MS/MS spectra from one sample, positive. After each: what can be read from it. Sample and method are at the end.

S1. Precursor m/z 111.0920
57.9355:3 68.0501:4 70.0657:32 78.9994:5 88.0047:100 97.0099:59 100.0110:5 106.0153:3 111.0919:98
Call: Ion formula probably C6H11N2+. The call may need more than this one scan. Some main peaks are unassigned, so the spectrum may be mixed. RT = 574 s

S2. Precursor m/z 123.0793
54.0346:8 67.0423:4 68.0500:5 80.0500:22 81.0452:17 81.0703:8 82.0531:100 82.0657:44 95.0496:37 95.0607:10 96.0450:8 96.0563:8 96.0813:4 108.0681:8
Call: By mass alone: 95.0607 C5H7N2+, 95.0496 C6H7O+, 82.0657 C5H8N+, 81.0703 C6H9+, 81.0452 C4H5N2+, 80.0500 C5H6N+, 54.0346 C3H4N+. RT = 576 s

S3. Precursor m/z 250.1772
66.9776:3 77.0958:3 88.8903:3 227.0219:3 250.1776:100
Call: The ion is C13H25NNaO2+. Another ion of the same compound would help confirm this. RT = 577 s

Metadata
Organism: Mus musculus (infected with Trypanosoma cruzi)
Acquired on: Q Exactive
Study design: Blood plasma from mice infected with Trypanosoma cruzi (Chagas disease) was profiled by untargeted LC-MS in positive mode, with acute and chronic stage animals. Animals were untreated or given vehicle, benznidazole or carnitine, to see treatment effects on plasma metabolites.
Material: blood plasma
Extract: methanol (100%)
Treatment: benznidazole
Health: acute Chagas disease
Latitude and longitude as deposited: 35.19 N, 97.44 W
Method: polar C18, positive mode, Q Exactive
Dataset: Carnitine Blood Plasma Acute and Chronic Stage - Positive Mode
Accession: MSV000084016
